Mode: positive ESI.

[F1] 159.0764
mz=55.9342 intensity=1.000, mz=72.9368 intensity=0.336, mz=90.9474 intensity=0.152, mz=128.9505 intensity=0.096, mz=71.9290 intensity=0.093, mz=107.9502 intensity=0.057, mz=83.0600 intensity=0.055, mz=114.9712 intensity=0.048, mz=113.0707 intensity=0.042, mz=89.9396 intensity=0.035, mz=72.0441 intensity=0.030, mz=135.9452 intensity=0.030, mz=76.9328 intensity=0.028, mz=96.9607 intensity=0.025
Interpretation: Tentative composition C6H11N2O3+. Much of the strong signal is not assigned to this ion. RT 33 s.

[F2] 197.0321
mz=70.0649 intensity=1.000 ann=C4H8N+, mz=72.0805 intensity=0.766 ann=C4H10N+, mz=110.0598 intensity=0.429 ann=C6H8NO+ (H2KNO2 lost), mz=82.0648 intensity=0.400 ann=C5H8N+, mz=84.0805 intensity=0.303 ann=C5H10N+, mz=84.0441 intensity=0.266 ann=C4H6NO+, mz=55.0541 intensity=0.250 ann=C4H7+, mz=67.0540 intensity=0.243 ann=C5H7+, mz=128.0706 intensity=0.176 ann=C6H10NO2+ (KNO lost), mz=98.0599 intensity=0.171 ann=C5H8NO+ (CH2KNO2 lost), mz=124.1119 intensity=0.137, mz=86.0600 intensity=0.133 ann=C4H8NO+, mz=68.0493 intensity=0.126 ann=C4H6N+, mz=56.0493 intensity=0.116 ann=C3H6N+
Interpretation: Tentative composition C6H10KN2O3+. This ion alone may not settle the call. RT 48 s.

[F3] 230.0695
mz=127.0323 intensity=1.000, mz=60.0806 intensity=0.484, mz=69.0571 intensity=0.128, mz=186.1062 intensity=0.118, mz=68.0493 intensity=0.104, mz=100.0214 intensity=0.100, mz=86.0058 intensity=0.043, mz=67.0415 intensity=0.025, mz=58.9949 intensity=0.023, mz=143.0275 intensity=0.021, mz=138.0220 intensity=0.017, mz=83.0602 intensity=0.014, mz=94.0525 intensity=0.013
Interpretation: Ion formula C6H16NO6S+; adduct and structure open. A better scan would help confirm this. Much of the strong signal is not assigned to this ion. RT 50 s.

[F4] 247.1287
mz=128.0339 intensity=1.000 ann=C5H6NO3+, mz=60.0805 intensity=0.602 ann=C3H10N+, mz=84.0441 intensity=0.419 ann=C4H6NO+, mz=72.0805 intensity=0.363 ann=C4H10N+, mz=86.0961 intensity=0.358 ann=C5H12N+, mz=84.0805 intensity=0.337 ann=C5H10N+, mz=142.0861 intensity=0.259 ann=C7H12NO2+, mz=130.0497 intensity=0.208 ann=C5H8NO3+, mz=58.0649 intensity=0.170 ann=C3H8N+, mz=70.0648 intensity=0.115 ann=C4H8N+, mz=76.0754 intensity=0.093 ann=C3H10NO+, mz=143.1178 intensity=0.084 ann=C7H15N2O+, mz=126.0911 intensity=0.055 ann=C7H12NO+, mz=55.0541 intensity=0.053 ann=C4H7+
Interpretation: Likely formula C10H18N2O5 ([M+H]+, ion C10H19N2O5+). Likely class: Carboxylic acids and derivatives. RT 53 s.

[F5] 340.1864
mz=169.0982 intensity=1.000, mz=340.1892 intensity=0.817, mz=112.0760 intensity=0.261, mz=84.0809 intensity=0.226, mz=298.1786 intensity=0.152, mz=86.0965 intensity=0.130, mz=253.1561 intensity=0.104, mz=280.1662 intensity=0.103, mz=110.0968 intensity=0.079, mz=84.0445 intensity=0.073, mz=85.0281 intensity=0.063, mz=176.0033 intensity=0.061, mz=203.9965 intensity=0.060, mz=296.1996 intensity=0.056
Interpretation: By mass alone: 112.0760 C6H10NO+, 110.0968 C7H12N+, 86.0965 C5H12N+, 85.0281 C4H5O2+, 84.0809 C5H10N+, 84.0445 C4H6NO+. RT 55 s.

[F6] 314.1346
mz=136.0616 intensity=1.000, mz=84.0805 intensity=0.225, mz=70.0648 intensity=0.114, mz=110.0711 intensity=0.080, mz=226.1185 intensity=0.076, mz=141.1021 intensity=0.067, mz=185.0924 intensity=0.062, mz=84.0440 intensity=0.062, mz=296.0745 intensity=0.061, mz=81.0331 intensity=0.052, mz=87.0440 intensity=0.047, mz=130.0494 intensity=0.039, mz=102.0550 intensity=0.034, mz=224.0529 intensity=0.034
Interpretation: Ion formula C13H20N3O6+; adduct and structure open. This ion alone may not settle the call. RT 65 s.

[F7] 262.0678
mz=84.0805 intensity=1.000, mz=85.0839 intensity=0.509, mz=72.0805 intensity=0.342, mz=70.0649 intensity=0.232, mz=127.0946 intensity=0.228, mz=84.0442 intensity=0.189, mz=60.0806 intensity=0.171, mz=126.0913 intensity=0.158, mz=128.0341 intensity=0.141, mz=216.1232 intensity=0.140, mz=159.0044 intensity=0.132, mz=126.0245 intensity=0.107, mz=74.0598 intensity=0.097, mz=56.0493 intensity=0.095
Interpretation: By mass alone: 128.0341 C5H6NO3+, 126.0913 C7H12NO+, 84.0805 C5H10N+, 84.0442 C4H6NO+, 74.0598 C3H8NO+, 72.0805 C4H10N+, 70.0649 C4H8N+, 60.0806 C3H10N+, 56.0493 C3H6N+. RT 66 s.

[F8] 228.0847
mz=84.0441 intensity=1.000 ann=C4H6NO+, mz=84.0805 intensity=0.909 ann=C5H10N+, mz=70.0648 intensity=0.689 ann=C4H8N+, mz=85.0839 intensity=0.530, mz=81.0332 intensity=0.387 ann=C5H5O+, mz=85.0475 intensity=0.314, mz=116.0704 intensity=0.296 ann=C5H10NO2+, mz=117.0738 intensity=0.295, mz=71.0682 intensity=0.294, mz=96.0441 intensity=0.288 ann=C5H6NO+, mz=136.0757 intensity=0.283 ann=C8H10NO+ (H5NaO4 lost), mz=136.0391 intensity=0.249 ann=C7H6NO2+ (CH9NaO3 lost), mz=164.0705 intensity=0.218, mz=85.0281 intensity=0.188 ann=C4H5O2+
Interpretation: Tentative composition C8H15NNaO5+. This ion alone may not settle the call. RT 66 s.

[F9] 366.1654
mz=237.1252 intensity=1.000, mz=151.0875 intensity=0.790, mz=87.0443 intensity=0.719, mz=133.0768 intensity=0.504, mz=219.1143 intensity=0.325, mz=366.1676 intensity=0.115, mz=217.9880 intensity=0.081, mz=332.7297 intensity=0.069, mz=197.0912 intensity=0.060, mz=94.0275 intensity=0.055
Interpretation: Tentative formulas, best first: C13H30NNaO7P+ 0.53. If right, neutral C13H30NO7P, [M+Na]+. Assuming C13H30NNaO7P+: peaks explained: 237.1252 C10H22O4P+, 219.1143 C10H20O3P+, 87.0443 C4H7O2+. RT 69 s.

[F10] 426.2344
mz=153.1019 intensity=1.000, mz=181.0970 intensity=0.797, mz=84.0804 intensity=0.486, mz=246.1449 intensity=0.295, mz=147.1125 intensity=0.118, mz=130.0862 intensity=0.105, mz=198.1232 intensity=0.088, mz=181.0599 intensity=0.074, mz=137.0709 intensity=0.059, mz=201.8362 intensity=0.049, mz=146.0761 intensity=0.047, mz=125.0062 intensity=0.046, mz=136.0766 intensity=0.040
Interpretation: By mass alone: 153.1019 C8H13N2O+, 147.1125 C6H15N2O2+, 137.0709 C7H9N2O+, 130.0862 C6H12NO2+, 84.0804 C5H10N+. Tentative formulas, best first: C19H32N5O6+ 0.21. RT 69 s.

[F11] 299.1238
mz=84.0810 intensity=1.000 ann=C5H10N+, mz=126.0919 intensity=0.523 ann=C7H12NO+, mz=169.0985 intensity=0.189, mz=82.0653 intensity=0.120 ann=C5H8N+, mz=128.0714 intensity=0.116, mz=84.0446 intensity=0.104 ann=C4H6NO+, mz=87.0441 intensity=0.084 ann=C4H7O2+, mz=83.0607 intensity=0.082 ann=C4H7N2+, mz=85.0284 intensity=0.080 ann=C4H5O2+, mz=70.0654 intensity=0.079 ann=C4H8N+, mz=299.1254 intensity=0.079 ann=C13H19N2O6+ (precursor), mz=154.9414 intensity=0.065, mz=172.9530 intensity=0.047, mz=196.0977 intensity=0.045
Interpretation: Ion formula C13H19N2O6+; adduct and structure open. Likely class: Carboxylic acids and derivatives. A better scan would help confirm this. RT 70 s.

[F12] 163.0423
mz=93.0444 intensity=1.000, mz=61.0104 intensity=0.866 ann=C2H5S+, mz=75.0260 intensity=0.683 ann=C3H7S+ (C3H4O3 lost), mz=116.9659 intensity=0.193, mz=98.9553 intensity=0.098, mz=69.0331 intensity=0.073 ann=C4H5O+ (C2H6O2S lost), mz=80.9448 intensity=0.072, mz=78.9967 intensity=0.069, mz=139.9822 intensity=0.065, mz=122.0601 intensity=0.052, mz=97.0279 intensity=0.048 ann=C5H5O2+ (CH6OS lost), mz=57.0332 intensity=0.038, mz=97.0073 intensity=0.033, mz=79.0539 intensity=0.024
Interpretation: Likely formula C6H10O3S ([M+H]+, ion C6H11O3S+). RT 71 s.
Structure candidates, most likely first: 5-methylsulfanyl-3-oxopentanoic acid, CSCCC(=O)CC(=O)O as [M+H]+: 0.39; S5-methyl-5-thio-ribose, CSCC1OC(O)C(O)C1O as [M+H-H2O]+: 0.08; 1,2-dihydroxy-5-(methylthio)pent-1-en-3-one, CSCCC(=O)C(O)=CO as [M+H]+: 0.05; none of these: 0.48

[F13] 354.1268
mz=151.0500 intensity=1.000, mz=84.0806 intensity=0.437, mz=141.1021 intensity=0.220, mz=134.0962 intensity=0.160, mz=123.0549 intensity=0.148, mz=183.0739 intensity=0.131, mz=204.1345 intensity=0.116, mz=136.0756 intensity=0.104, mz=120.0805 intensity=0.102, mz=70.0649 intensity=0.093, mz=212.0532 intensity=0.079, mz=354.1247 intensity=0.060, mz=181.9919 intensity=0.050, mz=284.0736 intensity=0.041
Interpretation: By mass alone: 141.1021 C7H13N2O+, 136.0756 C8H10NO+, 134.0962 C9H12N+, 123.0549 C6H7N2O+, 120.0805 C8H10N+, 84.0806 C5H10N+, 70.0649 C4H8N+. RT 71 s.

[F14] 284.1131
mz=85.0286 intensity=1.000 ann=C4H5O2+, mz=154.0870 intensity=0.534, mz=108.0447 intensity=0.473 ann=C6H6NO+, mz=136.0764 intensity=0.267 ann=C8H10NO+, mz=238.0724 intensity=0.264, mz=84.0810 intensity=0.256 ann=C5H10N+, mz=70.0652 intensity=0.196 ann=C4H8N+, mz=284.1151 intensity=0.191 ann=C13H18NO6+ (precursor), mz=131.0343 intensity=0.165 ann=C5H7O4+, mz=84.0446 intensity=0.147 ann=C4H6NO+, mz=178.0513 intensity=0.140, mz=57.0337 intensity=0.136 ann=C3H5O+, mz=130.0654 intensity=0.117 ann=C9H8N+, mz=192.0659 intensity=0.090 ann=C10H10NO3+ (C3H8O3 lost)
Interpretation: Tentative composition C13H18NO6+. RT 74 s.

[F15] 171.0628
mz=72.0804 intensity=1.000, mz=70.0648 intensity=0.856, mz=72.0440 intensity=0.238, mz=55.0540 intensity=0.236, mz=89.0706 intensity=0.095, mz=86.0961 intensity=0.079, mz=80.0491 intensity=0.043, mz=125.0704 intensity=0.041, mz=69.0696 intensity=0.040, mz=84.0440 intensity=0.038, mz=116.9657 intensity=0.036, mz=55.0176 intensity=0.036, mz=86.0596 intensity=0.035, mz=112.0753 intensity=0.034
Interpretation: By mass alone: 89.0706 C3H9N2O+, 55.0540 C4H7+. RT 74 s.

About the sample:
Organism or sample type: Amycolatopsis japonicum
Instrument: Orbitrap ID-X
Preparation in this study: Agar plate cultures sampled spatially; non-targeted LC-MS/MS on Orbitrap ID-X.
Sample metadata: genotype: EDDS gene deletion mutant; setting: agar plate
Title: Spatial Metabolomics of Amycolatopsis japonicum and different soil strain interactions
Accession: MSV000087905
